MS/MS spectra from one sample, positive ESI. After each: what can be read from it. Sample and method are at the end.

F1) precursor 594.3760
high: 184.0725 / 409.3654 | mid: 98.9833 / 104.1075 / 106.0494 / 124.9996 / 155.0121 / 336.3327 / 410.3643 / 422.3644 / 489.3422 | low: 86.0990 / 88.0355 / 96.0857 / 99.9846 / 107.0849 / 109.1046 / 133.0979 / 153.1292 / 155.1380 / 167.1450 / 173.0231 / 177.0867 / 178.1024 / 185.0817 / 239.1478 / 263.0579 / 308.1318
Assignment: Best ion formula, uncertain: C29H57NO9P+. Likely class: Glycerophospholipids. (p = 0.79). Elutes at 8.2 min.

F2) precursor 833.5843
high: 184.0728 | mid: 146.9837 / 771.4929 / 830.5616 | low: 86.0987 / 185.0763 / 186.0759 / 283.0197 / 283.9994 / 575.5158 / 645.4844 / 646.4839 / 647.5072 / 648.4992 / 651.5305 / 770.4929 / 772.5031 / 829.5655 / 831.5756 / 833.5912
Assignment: A weak lead: PC 40:7, C48H82NO8P, [M+H]+. What was isolated is the M+1 isotope of that ion. (p = 0.70). Elutes at 8.8 min.

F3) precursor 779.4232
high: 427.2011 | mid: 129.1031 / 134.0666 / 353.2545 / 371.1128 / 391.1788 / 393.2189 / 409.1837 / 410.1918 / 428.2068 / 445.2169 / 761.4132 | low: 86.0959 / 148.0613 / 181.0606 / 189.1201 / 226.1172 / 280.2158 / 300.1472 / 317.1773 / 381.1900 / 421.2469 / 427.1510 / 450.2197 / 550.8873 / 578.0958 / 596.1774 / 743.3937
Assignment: Mass differences fit H2O to 761.4132. Low-mass fragments fit 129.1031 C6H13N2O+, 86.0959 C5H12N+. Elutes at 4.4 min.

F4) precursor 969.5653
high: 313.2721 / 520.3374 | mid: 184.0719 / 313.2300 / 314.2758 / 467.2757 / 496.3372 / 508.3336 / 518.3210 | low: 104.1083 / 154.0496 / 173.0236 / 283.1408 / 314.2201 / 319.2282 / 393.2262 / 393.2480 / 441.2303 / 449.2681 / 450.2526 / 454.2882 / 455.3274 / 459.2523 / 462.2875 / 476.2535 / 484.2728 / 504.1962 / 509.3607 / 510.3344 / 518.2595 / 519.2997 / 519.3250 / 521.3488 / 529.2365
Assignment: Best ion formula, uncertain: C44H91O18P2+. Another ion of the same compound would help confirm this. Elutes at 6.5 min.

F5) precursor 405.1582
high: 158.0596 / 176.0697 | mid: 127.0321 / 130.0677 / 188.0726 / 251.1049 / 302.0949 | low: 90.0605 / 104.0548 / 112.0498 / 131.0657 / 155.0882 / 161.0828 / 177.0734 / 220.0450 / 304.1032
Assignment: Candidate ion formulas, none certain: C19H25N4O4S+ 0.38. Elutes at 2.4 min.

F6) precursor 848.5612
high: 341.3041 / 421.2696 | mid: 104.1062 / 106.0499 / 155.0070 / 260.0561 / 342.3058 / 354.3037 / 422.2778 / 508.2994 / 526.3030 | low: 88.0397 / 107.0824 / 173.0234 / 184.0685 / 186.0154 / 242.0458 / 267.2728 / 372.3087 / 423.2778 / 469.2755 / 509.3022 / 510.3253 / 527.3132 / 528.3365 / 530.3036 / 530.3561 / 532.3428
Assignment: A weak lead: PS 38:2;O2, C44H82NO12P, [M+H]+. (p = 0.64). Elutes at 7.0 min.

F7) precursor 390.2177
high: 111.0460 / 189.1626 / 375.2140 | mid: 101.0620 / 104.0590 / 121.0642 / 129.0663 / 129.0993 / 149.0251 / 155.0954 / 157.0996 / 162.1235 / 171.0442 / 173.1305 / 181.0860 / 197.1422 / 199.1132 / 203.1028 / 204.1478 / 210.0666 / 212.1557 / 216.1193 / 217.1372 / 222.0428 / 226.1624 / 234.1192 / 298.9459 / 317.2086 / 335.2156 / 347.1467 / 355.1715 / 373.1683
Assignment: Low-mass fragments fit 162.1235 C6H16N3O2+, 129.0663 C5H9N2O2+. Elutes at 4.4 min.

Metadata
Source: Mus musculus
Mass spectrometer: maXis
Extract: methanol-water (7:3)
Background: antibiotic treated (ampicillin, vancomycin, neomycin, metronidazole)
Material: colon
Health: healthy
Method: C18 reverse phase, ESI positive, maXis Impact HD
Treatment: gavage of Tyrosocholic acid
Data set: Antibiotic Mice All Tissue
Repository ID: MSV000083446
